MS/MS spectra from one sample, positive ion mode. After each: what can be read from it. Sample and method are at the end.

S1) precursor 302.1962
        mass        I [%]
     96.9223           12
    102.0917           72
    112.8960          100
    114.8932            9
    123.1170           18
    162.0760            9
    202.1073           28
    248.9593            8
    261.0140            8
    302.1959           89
Best ion formula, uncertain: C15H28NO5+. This scan alone may not settle the call. (p = 0.82). RT 0.4 min.
Assigned peaks: m/z 102.0917 C5H12NO+; m/z 123.1170 C9H15+; m/z 162.0760 C6H12NO4+; m/z 202.1073 C9H16NO4+; m/z 302.1959 C15H28NO5+ precursor

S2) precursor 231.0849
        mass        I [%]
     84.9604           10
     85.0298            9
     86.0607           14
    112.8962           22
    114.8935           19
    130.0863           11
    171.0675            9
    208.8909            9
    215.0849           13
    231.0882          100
Low-mass fragments fit 86.0607 C4H8NO+. RT 0.4 min.

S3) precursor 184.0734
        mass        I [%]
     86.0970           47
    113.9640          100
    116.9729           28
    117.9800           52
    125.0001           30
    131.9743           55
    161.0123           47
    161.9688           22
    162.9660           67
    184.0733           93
Best ion formula, uncertain: C5H15NO4P+. Much of the strong signal is not assigned to this ion. RT 0.4 min.

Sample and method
Source: Homo sapiens
Mass spectrometer: Q Exactive
Study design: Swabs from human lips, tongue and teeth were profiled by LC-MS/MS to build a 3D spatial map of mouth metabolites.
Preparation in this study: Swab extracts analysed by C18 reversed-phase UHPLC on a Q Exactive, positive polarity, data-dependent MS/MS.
Material: mouth swab
Method: C18 RP-UHPLC, Q Exactive, positive mode
Dataset: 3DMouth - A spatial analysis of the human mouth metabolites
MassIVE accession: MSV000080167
